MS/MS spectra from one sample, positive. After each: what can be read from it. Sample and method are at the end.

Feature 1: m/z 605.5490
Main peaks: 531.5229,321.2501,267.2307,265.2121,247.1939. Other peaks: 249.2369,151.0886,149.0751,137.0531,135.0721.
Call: The ion is C39H73O4+. A better scan would help confirm this. Retention time: 22.2 min.

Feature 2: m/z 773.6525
Main peaks: 632.5988 [C41H78NO3+],184.0433. Other peaks: 755.6478,631.6066.
Call: Tentatively the lipid SM 39:1;O2 (C44H89N2O6P, [M+H]+). A better scan would help confirm this. Confidence 0.67. Retention time: 22.7 min.

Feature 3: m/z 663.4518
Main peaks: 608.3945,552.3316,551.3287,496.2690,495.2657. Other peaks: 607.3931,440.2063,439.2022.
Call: [M+H]+ of C42H63O4P, probably Tris(2,4-di-tert-butylphenyl)phosphate, CC(C)(C)c1ccc(OP(=O)(Oc2ccc(C(C)(C)C)cc2C(C)(C)C)Oc2ccc(C(C)(C)C)cc2C(C)(C)C)c(C(C)(C)C)c1. Retention time: 21.1 min.

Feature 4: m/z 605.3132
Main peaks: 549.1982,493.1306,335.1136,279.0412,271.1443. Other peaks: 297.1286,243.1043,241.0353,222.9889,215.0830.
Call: The ion is C33H51O6P2+. A better scan would help confirm this. Much of the strong signal is not assigned to this ion. Retention time: 20.3 min.

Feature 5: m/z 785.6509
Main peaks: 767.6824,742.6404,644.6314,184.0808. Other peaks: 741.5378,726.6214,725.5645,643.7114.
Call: Tentative composition C45H90N2O6P+. A better scan would help confirm this. Retention time: 22.3 min.

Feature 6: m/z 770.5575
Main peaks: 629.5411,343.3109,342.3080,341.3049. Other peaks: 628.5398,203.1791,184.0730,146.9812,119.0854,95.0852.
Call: Precursor loses C2H8NO4P to 629.5411. By mass alone: 119.0854 C9H11+, 95.0852 C7H11+. Retention time: 21.0 min.

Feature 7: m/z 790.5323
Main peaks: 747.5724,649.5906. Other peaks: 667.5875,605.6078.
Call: Tentative composition C43H78NNaO8P+. A better scan would help confirm this. Much of the strong signal is not assigned to this ion. Retention time: 21.0 min.

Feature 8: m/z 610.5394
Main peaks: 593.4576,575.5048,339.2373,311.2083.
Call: Tentative composition C37H72NO5+. Retention time: 22.1 min.

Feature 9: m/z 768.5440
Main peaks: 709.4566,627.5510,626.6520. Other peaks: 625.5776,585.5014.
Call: Likely the lipid PE 38:5 (C43H76NO8P, [M+H]+). The selected precursor is its M+2 isotope peak. Confidence 0.82. Retention time: 19.4 min.

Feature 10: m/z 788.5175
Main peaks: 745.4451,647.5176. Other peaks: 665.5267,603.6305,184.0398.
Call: Tentative composition C43H76NNaO8P+. A better scan would help confirm this. Much of the strong signal is not assigned to this ion. Retention time: 19.3 min.

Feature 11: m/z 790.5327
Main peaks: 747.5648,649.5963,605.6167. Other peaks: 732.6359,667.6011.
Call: Tentative composition C43H78NNaO8P+. A better scan would help confirm this. Much of the strong signal is not assigned to this ion. Retention time: 21.1 min.

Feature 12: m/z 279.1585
Main peaks: 149.0232 [C8H5O3+]. Other peaks: 262.1786.
Call: Likely formula C16H22O4 ([M+H]+, ion C16H23O4+). Class: Benzene and substituted derivatives. Confidence 0.76. Retention time: 22.9 min.
Candidates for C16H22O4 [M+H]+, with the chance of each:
  Dibutyl phthalate, CCCCOC(=O)c1ccccc1C(=O)OCCCC: 0.29
  Diisobutyl phthalate, CC(C)COC(=O)c1ccccc1C(=O)OCC(C)C: 0.09
  Octyl hydrogen phthalate, CCCCCCCCOC(=O)c1ccccc1C(=O)O: 0.07
  not listed: 0.55

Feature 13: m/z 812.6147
Main peaks: 627.4942 [C33H72O8P+],183.9922 [C7H5O4P+•]. Other peaks: 753.5201,631.6236,528.1992.
Call: Tentative composition C46H87NO8P+. A better scan would help confirm this. Confidence 0.70. Retention time: 21.2 min.

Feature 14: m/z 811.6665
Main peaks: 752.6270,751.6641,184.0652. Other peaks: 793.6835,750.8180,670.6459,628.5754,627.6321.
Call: Tentative composition C47H92N2O6P+. Another ion of the same compound would help confirm this. Retention time: 22.4 min.

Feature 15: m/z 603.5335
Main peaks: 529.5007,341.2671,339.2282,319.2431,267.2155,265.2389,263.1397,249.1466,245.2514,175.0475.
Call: Tentative composition C39H71O4+. Retention time: 21.2 min.

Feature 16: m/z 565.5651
Main peaks: 327.3370 [C20H43N2O+],310.3106 [C20H40NO+],309.3264 [C20H41N2+],299.3057 [C18H39N2O+],282.2791 [C18H36NO+],281.2952 [C18H37N2+]. Other peaks: 565.5672 [precursor].
Call: Tentatively N-[2-(hexadecanoylamino)ethyl]octadecanamide, CCCCCCCCCCCCCCCCCC(=O)NCCNC(=O)CCCCCCCCCCCCCCC or a related isomer (C36H72N2O2, [M+H]+). Class: Fatty Acyls. Confidence 0.62. Retention time: 22.8 min.
Candidates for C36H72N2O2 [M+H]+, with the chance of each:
  N-[2-(hexadecanoylamino)ethyl]octadecanamide, CCCCCCCCCCCCCCCCCC(=O)NCCNC(=O)CCCCCCCCCCCCCCC: 0.62
  not listed: 0.38

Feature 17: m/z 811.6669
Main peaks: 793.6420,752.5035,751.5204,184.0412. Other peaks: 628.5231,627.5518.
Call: Tentative composition C47H92N2O6P+. A better scan would help confirm this. Retention time: 22.2 min.

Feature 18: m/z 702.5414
Main peaks: 684.5071 [C39H73O7P+•],392.2590,390.2569,364.2299,339.2548 [C23H33NO+•]. Other peaks: 313.2336,311.2057.
Call: Likely formula C39H76NO7P ([M+H]+, ion C39H77NO7P+). Class: Glycerophospholipids. A better scan would help confirm this. Confidence 0.92. Retention time: 21.7 min.

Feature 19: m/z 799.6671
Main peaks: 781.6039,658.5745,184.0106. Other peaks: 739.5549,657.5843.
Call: The ion is C46H92N2O6P+. A better scan would help confirm this. Retention time: 22.7 min.

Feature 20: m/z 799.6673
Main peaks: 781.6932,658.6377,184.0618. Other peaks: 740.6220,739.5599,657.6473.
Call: Tentative composition C46H92N2O6P+. A better scan would help confirm this. Retention time: 22.5 min.

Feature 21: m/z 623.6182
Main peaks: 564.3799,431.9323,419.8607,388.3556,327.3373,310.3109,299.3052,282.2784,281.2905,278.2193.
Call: Likely inorganic or metal-containing ion. A better scan would help confirm this. Confidence 0.78. Retention time: 22.8 min.

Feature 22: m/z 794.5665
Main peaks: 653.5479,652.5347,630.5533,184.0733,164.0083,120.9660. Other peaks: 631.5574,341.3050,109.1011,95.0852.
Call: Tentative composition C45H81NO8P+. A better scan would help confirm this. Retention time: 21.7 min.

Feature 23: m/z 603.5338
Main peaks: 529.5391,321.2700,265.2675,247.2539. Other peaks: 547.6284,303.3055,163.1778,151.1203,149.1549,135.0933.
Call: The ion is C39H71O4+. A better scan would help confirm this. Much of the strong signal is not assigned to this ion. Retention time: 20.8 min.

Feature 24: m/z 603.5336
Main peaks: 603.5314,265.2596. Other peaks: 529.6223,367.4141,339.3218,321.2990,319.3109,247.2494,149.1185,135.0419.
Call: The ion is C39H71O4+. A better scan would help confirm this. Much of the strong signal is not assigned to this ion. Retention time: 21.1 min.

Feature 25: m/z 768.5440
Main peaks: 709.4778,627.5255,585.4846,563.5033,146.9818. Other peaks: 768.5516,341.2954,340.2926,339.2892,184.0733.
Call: Tentative composition C43H77NO8P+. The selected precursor is its M+2 isotope peak. Retention time: 19.3 min.

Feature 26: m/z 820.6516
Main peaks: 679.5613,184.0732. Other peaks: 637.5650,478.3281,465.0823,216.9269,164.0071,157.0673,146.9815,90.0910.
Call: By mass alone: 90.0910 C4H12NO+. Retention time: 21.9 min.

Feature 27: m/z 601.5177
Main peaks: 601.5185 [precursor],265.2525 [C18H33O+],135.1168 [C10H15+],123.1167 [C9H15+],121.1011 [C9H13+],109.1010 [C8H13+],97.1009 [C7H13+],95.0852 [C7H11+]. Other peaks: 263.2368 [C18H31O+],149.1324 [C11H17+].
Call: Likely formula C39H70O5 ([M+H-H2O]+, ion C39H69O4+). Confidence 0.84. Retention time: 19.5 min.

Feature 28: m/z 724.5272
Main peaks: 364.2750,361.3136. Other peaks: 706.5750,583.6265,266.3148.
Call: The ion is C41H75NO7P+. Class: Glycerophospholipids. A better scan would help confirm this. Confidence 0.98. Retention time: 20.1 min.

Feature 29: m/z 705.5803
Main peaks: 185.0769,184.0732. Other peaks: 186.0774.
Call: Tentative composition C39H80N2O6P+. The selected precursor is its M+2 isotope peak. Confidence 0.53. Retention time: 18.1 min.

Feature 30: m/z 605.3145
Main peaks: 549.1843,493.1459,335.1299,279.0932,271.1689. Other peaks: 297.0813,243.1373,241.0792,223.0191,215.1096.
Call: The ion is C33H51O6P2+. A better scan would help confirm this. Retention time: 20.1 min.

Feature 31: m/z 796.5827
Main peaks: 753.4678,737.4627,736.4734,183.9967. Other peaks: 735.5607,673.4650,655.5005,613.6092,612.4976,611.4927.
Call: Tentative composition C45H83NO8P+. Much of the strong signal is not assigned to this ion. Retention time: 19.7 min.

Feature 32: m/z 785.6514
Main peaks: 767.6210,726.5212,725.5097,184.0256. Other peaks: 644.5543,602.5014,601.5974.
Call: Tentative composition C45H90N2O6P+. A better scan would help confirm this. Retention time: 22.0 min.

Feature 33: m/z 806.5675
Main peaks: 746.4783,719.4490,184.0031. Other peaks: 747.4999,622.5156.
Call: Likely formula C46H80NO8P ([M+H]+, ion C46H81NO8P+). Class: Glycerophospholipids. A better scan would help confirm this. Confidence 0.87. Retention time: 17.9 min.

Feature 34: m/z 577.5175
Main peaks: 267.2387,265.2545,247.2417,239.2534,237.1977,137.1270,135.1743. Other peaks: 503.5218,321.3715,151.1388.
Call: Tentative composition C37H69O4+. Retention time: 20.9 min.

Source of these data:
Organism: Homo sapiens
MS platform: LTQ Orbitrap Velos
Material: cultured cells (lipid extract)
Strain: Huh7 cell line
Treatment: Zika virus infection
Method: positive ion mode lipidomics, LC-MS/MS
Time: 24 h post infection
Study: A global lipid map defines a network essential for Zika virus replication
